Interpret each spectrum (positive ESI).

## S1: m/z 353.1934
intense, >33% | 181.0835 [C8H14NaO3+ (loss of C9H16O3)],353.1937 [precursor],123.0418 [C5H8NaO2+]
moderate, 8-33% | 223.0940 [C10H16NaO4+ (loss of C7H14O2)],235.1303 [C12H20NaO3+ (loss of C5H10O3)],279.1565 [C14H24NaO4+ (loss of C3H6O2)],123.0804,295.1519 [C14H24NaO5+ (loss of C3H6O)],179.1045 [C9H16NaO2+ (loss of C8H14O4)],221.1151 [C11H18NaO3+ (loss of C6H12O3)]
faint, <8% | 195.0994 [C9H16NaO3+ (loss of C8H14O3)],293.1720 [C15H26NaO4+ (loss of C2H4O2)],97.0653 [C6H9O+],335.1830 [C17H28NaO5+ (loss of H2O)],139.0754 [C8H11O2+],295.1879 [C15H28NaO4+ (loss of C2H2O2)],323.1460,177.0885 [C9H14NaO2+ (loss of C8H16O4)],163.0736,155.0686,137.0579,99.0446,137.0965,125.0213,209.0788,95.0862,107.0860,121.1014
-> Ion C17H30NaO6+, likely [M+Na]+ of C17H30O6; structure open. Confidence 0.87. Retention 5.8 min.

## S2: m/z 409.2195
intense, >33% | 409.2190 [precursor]
moderate, 8-33% | 295.1508,351.1767
faint, <8% | 277.1404,237.1102 [C11H18NaO4+ (loss of C9H16O3)],391.2103 [C20H32NaO6+ (loss of H2O)],251.1243,123.0806,335.1843 [C17H28NaO5+ (loss of C3H6O2)],179.0676 [C8H12NaO3+],223.0937 [C10H16NaO4+ (loss of C10H18O3)],123.0417 [C5H8NaO2+],349.1996 [C18H30NaO5+ (loss of C2H4O2)],179.1052 [C9H16NaO2+],235.1302 [C12H20NaO3+ (loss of C8H14O4)],221.1151 [C11H18NaO3+ (loss of C9H16O4)],97.0649 [C6H9O+],181.0839 [C8H14NaO3+],114.0914,317.1744 [C19H25O4+ (loss of CH9NaO3)],253.1041,133.1013 [C10H13+],351.2146 [C18H32NaO5+ (loss of C2H2O2)],95.0858 [C7H11+],139.0753 [C8H11O2+],109.1013 [C8H13+],195.0999 [C9H16NaO3+],99.0445 [C5H7O2+]
-> Ion C20H34NaO7+, likely [M+Na]+ of C20H34O7; structure open. Confidence 0.77. Retention 5.7 min.

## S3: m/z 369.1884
intense, >33% | 369.1867 [precursor],295.1520 [C14H24NaO5+ (loss of C3H6O2)],237.1096 [C11H18NaO4+ (loss of C6H12O3)]
moderate, 8-33% | 123.0805,181.0838 [C8H14NaO3+ (loss of C9H16O4)],123.0416 [C5H8NaO2+],139.0744,277.1766,309.1675 [C15H26NaO5+ (loss of C2H4O2)],295.1881 [C15H28NaO4+ (loss of C2H2O3)],183.0630 [C7H12NaO4+ (loss of C10H18O3)],97.0651 [C6H9O+],179.1058,235.1312 [C12H20NaO3+ (loss of C5H10O4)],311.1809,99.0445 [C5H7O2+],137.0574 [C6H10NaO2+],223.1126,251.1243,137.0963,115.0754 [C6H11O2+]
faint, <8% | 197.0787 [C8H14NaO4+ (loss of C9H16O3)],177.0892 [C9H14NaO2+ (loss of C8H16O5)],111.0809 [C7H11O+],237.1467 [C12H22NaO3+ (loss of C5H8O4)],121.1016,95.0861 [C7H11+],195.1006
-> Tentative composition C17H30NaO7+. Confidence 0.59. Retention 5.6 min.

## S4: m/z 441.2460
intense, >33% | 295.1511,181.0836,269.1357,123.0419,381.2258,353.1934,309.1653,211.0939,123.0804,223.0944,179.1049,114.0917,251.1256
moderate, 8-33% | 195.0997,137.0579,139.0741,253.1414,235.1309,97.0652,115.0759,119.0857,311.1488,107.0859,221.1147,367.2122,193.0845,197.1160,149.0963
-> Mass differences fit C2H4O2 to 381.2258. Small ions: 149.0963 C10H13O+, 119.0857 C9H11+, 115.0759 C6H11O2+, 114.0917 C6H12NO+, 107.0859 C8H11+, 97.0652 C6H9O+. Retention 6.2 min.

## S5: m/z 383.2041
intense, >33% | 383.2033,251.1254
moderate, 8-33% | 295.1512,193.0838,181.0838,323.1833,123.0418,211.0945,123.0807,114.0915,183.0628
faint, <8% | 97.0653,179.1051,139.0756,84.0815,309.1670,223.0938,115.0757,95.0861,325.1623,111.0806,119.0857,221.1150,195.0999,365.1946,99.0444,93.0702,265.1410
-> Mass differences fit H2O to 365.1946, C2H4O2 to 323.1833. Small ions: 139.0756 C8H11O2+, 119.0857 C9H11+, 115.0757 C6H11O2+, 114.0915 C6H12NO+, 111.0806 C7H11O+, 99.0444 C5H7O2+, 97.0653 C6H9O+, 95.0861 C7H11+, 93.0702 C7H9+. Retention 5.7 min.

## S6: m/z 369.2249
intense, >33% | 369.2247 [precursor]
moderate, 8-33% | 295.1515 [C14H24NaO5+ (loss of C4H10O)],237.1095 [C11H18NaO4+ (loss of C7H16O2)]
faint, <8% | 123.0806,123.0417 [C5H8NaO2+],181.0836 [C8H14NaO3+ (loss of C10H20O3)],295.1878 [C15H28NaO4+ (loss of C3H6O2)],277.1763,139.0745,311.1818,183.0627 [C7H12NaO4+ (loss of C11H22O2)],309.1660,97.0653 [C6H9O+],179.1055 [C9H16NaO2+ (loss of C9H18O4)],235.1302 [C12H20NaO3+ (loss of C6H14O3)],99.0445 [C5H7O2+],237.1453,111.0809 [C7H11O+],223.1115,251.1253 [C12H20NaO4+ (loss of C6H14O2)],137.0960,281.1524,195.0997 [C9H16NaO3+ (loss of C9H18O3)],95.0860 [C7H11+],115.0756 [C6H11O2+],121.1012,109.1015 [C8H13+],177.0893 [C9H14NaO2+ (loss of C9H20O4)]
-> Tentative composition C18H34NaO6+. Confidence 0.63. Retention 5.6 min.

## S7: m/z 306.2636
intense, >33% | 306.2636 [precursor],244.2269 [C14H30NO2+ (loss of C2H6O2)]
moderate, 8-33% | 200.2008 [C12H26NO+ (loss of C4H10O3)]
faint, <8% | 146.1174 [C7H16NO2+ (loss of C9H20O2)],132.1018 [C6H14NO2+ (loss of C10H22O2)],88.0762 [C4H10NO+],156.1747,288.2533
-> [M+H]+ of C16H35NO4; best candidate, uncertain: 2-[2-[2-(2-hydroxyethoxy)ethyl-octylamino]ethoxy]ethanol, CCCCCCCCN(CCOCCO)CCOCCO. Confidence 0.57. Retention 5.8 min.
Possible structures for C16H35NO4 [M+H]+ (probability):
  2-[2-[2-(2-hydroxyethoxy)ethyl-octylamino]ethoxy]ethanol, CCCCCCCCN(CCOCCO)CCOCCO: 0.57
  something else: 0.43

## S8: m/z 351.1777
intense, >33% | 351.1777 [precursor]
moderate, 8-33% | 179.0679 [C8H12NaO3+ (loss of C9H16O3)]
faint, <8% | 179.1041 [C9H16NaO2+ (loss of C8H12O4)],293.1360 [C14H22NaO5+ (loss of C3H6O)],223.0938 [C10H16NaO4+ (loss of C7H12O2)],123.0420 [C5H8NaO2+],123.0806,277.1408 [C14H22NaO4+ (loss of C3H6O2)],237.1096 [C11H18NaO4+ (loss of C6H10O2)],291.1566 [C15H24NaO4+ (loss of C2H4O2)],181.0834 [C8H14NaO3+ (loss of C9H14O3)],293.1726 [C15H26NaO4+ (loss of C2H2O2)],333.1677 [C17H26NaO5+ (loss of H2O)],115.0756 [C6H11O2+],97.0653 [C6H9O+],139.0752 [C8H11O2+],193.0839 [C9H14NaO3+ (loss of C8H14O3)],109.1016 [C8H13+],121.1015,111.0808 [C7H11O+],137.0579 [C6H10NaO2+],109.0651 [C7H9O+],95.0860 [C7H11+],195.0999 [C9H16NaO3+ (loss of C8H12O3)],143.0870,99.0444 [C5H7O2+],90.9772,107.0858 [C8H11+]
-> Ion C17H28NaO6+, likely [M+Na]+ of C17H28O6; structure open. Confidence 0.81. Retention 6.2 min.

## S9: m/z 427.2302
intense, >33% | 427.2290 [precursor],295.1515 [C14H24NaO5+ (loss of C6H12O3)]
moderate, 8-33% | 183.0629 [C7H12NaO4+],139.0734 [C6H12NaO2+],181.0835 [C8H14NaO3+],309.1671 [C15H26NaO5+ (loss of C5H10O3)],367.2071,179.1048 [C9H16NaO2+],123.0804,123.0416 [C5H8NaO2+]
faint, <8% | 369.2264 [C18H34NaO6+ (loss of C2H2O2)],237.1096 [C11H18NaO4+ (loss of C9H18O4)],275.1611,293.1725 [C15H26NaO4+ (loss of C5H10O4)],235.1308 [C12H20NaO3+ (loss of C8H16O5)],114.0915,269.1355,97.0652 [C6H9O+],217.1202 [C12H18NaO2+],197.1152 [C9H18NaO3+],221.1146 [C11H18NaO3+],271.1506,195.0995 [C9H16NaO3+],197.0788 [C8H14NaO4+],223.0946 [C10H16NaO4+],165.0522,409.2622,119.0858
-> Ion C20H36NaO8+, likely [M+Na]+ of C20H36O8; structure open. Confidence 0.82. Retention 5.9 min.
Possible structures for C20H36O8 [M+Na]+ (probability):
  CC1CC(O)(CO)C(=O)C(C)C(O)C(C)C(C)OC(=O)C(C)C(O)C(C)C1O: 0.07
  CCC1OC(=O)C(C)C(O)C(C)C(O)C(C)(O)CC(C)C(=O)C(C)C(O)C1O (in silico): 0.03
  something else: 0.90

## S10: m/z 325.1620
intense, >33% | 325.1617 [precursor],193.0835 [C9H14NaO3+ (loss of C6H12O3)]
moderate, 8-33% | 183.0628 [C7H12NaO4+ (loss of C8H14O2)],121.1013,123.0807,181.0836 [C8H14NaO3+ (loss of C7H12O3)]
faint, <8% | 154.1225,169.0860 [C9H13O3+ (loss of C6H13NaO3)],109.0651 [C7H9O+],123.0419 [C5H8NaO2+],139.0742 [C6H12NaO2+ (loss of C9H14O4)],101.0600 [C5H9O2+],150.0652,207.0996 [C10H16NaO3+ (loss of C5H10O3)],97.0651 [C6H9O+],267.1589 [C15H23O4+ (loss of H3NaO2)],265.1408 [C13H22NaO4+ (loss of C2H4O2)],171.1488,109.1014 [C8H13+],179.1067 [C11H15O2+ (loss of C4H11NaO4)],197.1150 [C9H18NaO3+ (loss of C6H8O3)],307.1517 [C15H24NaO5+ (loss of H2O)],111.0807 [C7H11O+],163.1118 [C11H15O+ (loss of C4H11NaO5)],137.0959,251.1257 [C12H20NaO4+ (loss of C3H6O2)],115.0759 [C6H11O2+],138.0651
-> Tentative composition C15H26NaO6+. Confidence 0.61. Retention 5.9 min.

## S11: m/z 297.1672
intense, >33% | 297.1675 [precursor],232.9280,183.0628 [C7H12NaO4+ (loss of C7H14O)],165.0886 [C8H14NaO2+ (loss of C6H12O3)]
moderate, 8-33% | 181.0838 [C8H14NaO3+ (loss of C6H12O2)],250.9384,123.0807,239.1618 [C12H24NaO3+ (loss of C2H2O2)],204.9332,138.0652,123.0420 [C5H8NaO2+ (loss of C9H18O3)],176.9385,179.1050 [C9H16NaO2+ (loss of C5H10O3)]
faint, <8% | 214.9171,84.9601,279.1584,80.0238,95.0468 [C4H8NaO+],121.1015,109.0653 [C7H9O+ (loss of C7H17NaO4)],137.0959,97.0651 [C6H9O+],95.0860 [C7H11+],99.0445 [C5H7O2+ (loss of C9H19NaO3)],107.0857 [C8H11+ (loss of C6H15NaO5)],111.0809 [C7H11O+ (loss of C7H15NaO4)],159.1170 [C12H15+ (loss of C2H11NaO5)],139.0754 [C8H11O2+ (loss of C6H15NaO3)]
-> Tentative composition C14H26NaO5+. This spectrum alone may not be enough to confirm it. Confidence 0.75. Retention 6.0 min.

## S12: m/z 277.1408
intense, >33% | 277.1408 [precursor]
moderate, 8-33% | 259.1304 [C14H20NaO3+ (loss of H2O)]
faint, <8% | 196.1414,123.0804,212.9461,230.9567,219.0988 [C11H16NaO3+ (loss of C3H6O)],203.1046 [C11H16NaO2+ (loss of C3H6O2)],121.0285 [C7H5O2+ (loss of C7H17NaO2)],178.1303,84.9601,159.1169 [C12H15+ (loss of C2H7NaO4)],161.0963 [C11H13O+ (loss of C3H9NaO3)],259.2090,231.1377,121.1009,224.1358,119.0859 [C9H11+ (loss of C5H11NaO4)],137.0960,171.1172 [C13H15+ (loss of CH7NaO4)],113.0600 [C6H9O2+ (loss of C8H13NaO2)],217.1226 [C14H17O2+ (loss of H5NaO2)],201.2043,111.0809 [C7H11O+ (loss of C7H11NaO3)],133.1015 [C10H13+ (loss of C4H9NaO4)],157.1017 [C12H13+ (loss of C2H9NaO4)],195.1379 [C12H19O2+ (loss of C2H3NaO2)],185.1325 [C14H17+ (loss of H5NaO4)]
-> Tentative composition C14H22NaO4+. Confidence 0.62. Retention 5.8 min.

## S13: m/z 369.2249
intense, >33% | 369.2264 [precursor]
moderate, 8-33% | 295.1520 [C14H24NaO5+ (loss of C4H10O)],179.1046 [C9H16NaO2+ (loss of C9H18O4)],311.1825,123.0419 [C5H8NaO2+],197.0786 [C8H14NaO4+ (loss of C10H20O2)],123.0807,197.1148 [C9H18NaO3+ (loss of C9H16O3)],309.1682 [C15H26NaO5+ (loss of C3H8O)]
faint, <8% | 351.2146 [C18H32NaO5+ (loss of H2O)],223.0939 [C10H16NaO4+ (loss of C8H18O2)],139.0739 [C6H12NaO2+],235.1306 [C12H20NaO3+ (loss of C6H14O3)],181.0836 [C8H14NaO3+ (loss of C10H20O3)],213.1100 [C9H18NaO4+ (loss of C9H16O2)],237.1095 [C11H18NaO4+ (loss of C7H16O2)],97.0651 [C6H9O+],137.0579 [C6H10NaO2+],177.0891 [C9H14NaO2+ (loss of C9H20O4)],217.1203,155.0680 [C6H12NaO3+],99.0444 [C5H7O2+],221.1150 [C11H18NaO3+ (loss of C7H16O3)],309.2043 [C16H30NaO4+ (loss of C2H4O2)],295.1877 [C15H28NaO4+ (loss of C3H6O2)],183.0626 [C7H12NaO4+ (loss of C11H22O2)],137.0961,195.1002 [C9H16NaO3+ (loss of C9H18O3)]
-> Tentative composition C18H34NaO6+. Confidence 0.63. Retention 6.0 min.

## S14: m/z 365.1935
intense, >33% | 365.1942 [precursor]
moderate, 8-33% | 123.0807,307.1518 [C15H24NaO5+ (loss of C3H6O)]
faint, <8% | 277.1778 [C15H26NaO3+ (loss of C3H4O3)],347.1840 [C18H28NaO5+ (loss of H2O)],97.0653 [C6H9O+],101.0602 [C5H9O2+],121.1014,251.1245,237.1101 [C11H18NaO4+ (loss of C7H12O2)],99.0809 [C6H11O+],95.0860 [C7H11+],137.0963,219.1365 [C12H20NaO2+ (loss of C6H10O4)],119.0859 [C9H11+],179.0683 [C8H12NaO3+ (loss of C10H18O3)],181.1228 [C11H17O2+ (loss of C7H13NaO4)],221.1149 [C11H18NaO3+ (loss of C7H12O3)],114.0915,193.0846 [C9H14NaO3+ (loss of C9H16O3)],99.0444 [C5H7O2+],277.1425 [C14H22NaO4+ (loss of C4H8O2)],93.0704 [C7H9+],329.1739,347.1475,123.0419 [C5H8NaO2+],194.1152,115.0758 [C6H11O2+]
-> Tentative composition C18H30NaO6+. Confidence 0.64. Retention 5.7 min.

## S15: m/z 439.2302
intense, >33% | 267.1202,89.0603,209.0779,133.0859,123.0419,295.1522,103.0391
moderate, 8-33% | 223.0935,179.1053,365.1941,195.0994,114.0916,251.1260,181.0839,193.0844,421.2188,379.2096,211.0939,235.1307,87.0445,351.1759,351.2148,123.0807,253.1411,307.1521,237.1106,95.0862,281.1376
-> Mass differences fit C2H4O2 to 379.2096. Small ions: 133.0859 C6H13O3+, 114.0916 C6H12NO+, 103.0391 C4H7O3+, 95.0862 C7H11+, 89.0603 C4H9O2+, 87.0445 C4H7O2+. Retention 6.1 min.

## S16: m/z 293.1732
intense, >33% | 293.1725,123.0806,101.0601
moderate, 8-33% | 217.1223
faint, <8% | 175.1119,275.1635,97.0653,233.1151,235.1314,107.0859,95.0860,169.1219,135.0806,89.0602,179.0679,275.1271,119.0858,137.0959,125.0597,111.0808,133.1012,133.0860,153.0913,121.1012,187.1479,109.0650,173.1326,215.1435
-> Mass differences fit H2O to 275.1635. Small ions: 173.1326 C13H17+, 153.0913 C9H13O2+, 135.0806 C9H11O+, 133.1012 C10H13+, 133.0860 C6H13O3+, 125.0597 C7H9O2+, 119.0858 C9H11+, 111.0808 C7H11O+, 109.0650 C7H9O+, 107.0859 C8H11+, 101.0601 C5H9O2+, 97.0653 C6H9O+, 95.0860 C7H11+, 89.0602 C4H9O2+. Retention 6.2 min.

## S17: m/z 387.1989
intense, >33% | 387.1992 [precursor],183.0628 [C7H12NaO4+],255.1201 [C11H20NaO5+ (loss of C6H12O3)]
moderate, 8-33% | 123.0418 [C5H8NaO2+],181.0836 [C8H14NaO3+],195.0992 [C9H16NaO3+ (loss of C8H16O5)],123.0807,197.0787 [C8H14NaO4+ (loss of C9H18O4)]
faint, <8% | 139.0739 [C6H12NaO2+],165.0522 [C7H10NaO3+],138.0651,97.0651 [C6H9O+],125.0209 [C4H6NaO3+],115.0755 [C6H11O2+],95.0472 [C4H8NaO+],179.1052 [C9H16NaO2+],80.0238,197.1152 [C9H18NaO3+ (loss of C8H14O5)],99.0444 [C5H7O2+],95.0861 [C7H11+],255.1575 [C12H24NaO4+ (loss of C5H8O4)],271.1525 [C12H24NaO5+ (loss of C5H8O3)],155.1071 [C9H15O2+],121.0633 [C6H10NaO+],109.1016 [C8H13+],137.0583 [C6H10NaO2+],121.1019,137.0965
-> Ion C17H32NaO8+, likely [M+Na]+ of C17H32O8; structure open. Confidence 0.78. Retention 5.8 min.

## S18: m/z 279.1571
intense, >33% | 279.1565 [precursor]
moderate, 8-33% | 219.1378 [C14H19O2+ (loss of H5NaO2)],123.0806,221.1150 [C11H18NaO3+ (loss of C3H6O)]
faint, <8% | 80.9485,149.0234,219.0567,165.0888 [C8H14NaO2+ (loss of C6H10O2)],261.1473 [C14H22NaO3+ (loss of H2O)],163.1111 [C11H15O+ (loss of C3H9NaO3)],185.0810 [C9H13O4+ (loss of C5H11Na)],159.1166 [C12H15+ (loss of C2H9NaO4)],111.0806 [C7H11O+ (loss of C7H13NaO3)],121.1011,119.0854 [C9H11+ (loss of C5H13NaO4)],109.0650 [C7H9O+ (loss of C7H15NaO3)],243.1375,149.0960 [C10H13O+ (loss of C4H11NaO3)],139.0752 [C8H11O2+ (loss of C6H13NaO2)],233.1153 [C12H18NaO3+ (loss of C2H6O)],221.1525 [C12H22NaO2+ (loss of C2H2O2)],173.1323 [C13H17+ (loss of CH7NaO4)],203.1427 [C14H19O+ (loss of H5NaO3)],125.0962 [C8H13O+ (loss of C6H11NaO3)],233.1528,107.0858 [C8H11+ (loss of C6H13NaO4)],109.1011 [C8H13+ (loss of C6H11NaO4)],161.0961 [C11H13O+ (loss of C3H11NaO3)]
-> Tentative composition C14H24NaO4+. Confidence 0.62. Retention 6.1 min.

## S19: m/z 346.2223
intense, >33% | 97.0652 [C6H9O+],123.0806,99.0445 [C5H7O2+],111.0808 [C7H11O+],101.0600 [C5H9O2+],115.0757 [C6H11O2+]
moderate, 8-33% | 95.0859 [C7H11+],113.0600 [C6H9O2+],155.1069 [C9H15O2+ (loss of C8H17NO4)],121.1013,109.1016 [C8H13+],107.0857 [C8H11+],139.0756 [C8H11O2+],137.0962,293.1754 [C17H25O4+ (loss of 2 H2O + NH3)],153.0912 [C9H13O2+ (loss of C8H19NO4)],123.1168 [C9H15+],169.0862 [C9H13O3+ (loss of C8H19NO3)],93.0706 [C7H9+],141.0912 [C8H13O2+],109.0653 [C7H9O+],253.1441 [C14H21O4+ (loss of C3H11NO2)],157.0866 [C8H13O3+ (loss of C9H19NO3)],95.0497 [C6H7O+],179.1070 [C11H15O2+ (loss of C6H17NO4)],81.0706 [C6H9+],135.0806 [C9H11O+],311.1480
-> Ion C17H32NO6+, likely [M+NH4]+ of C17H28O6; structure open. Confidence 0.86. Retention 6.0 min.

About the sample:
Source given for the study: environmental samples
Acquired on: Q Exactive
Sample metadata: method: positive mode
Dataset: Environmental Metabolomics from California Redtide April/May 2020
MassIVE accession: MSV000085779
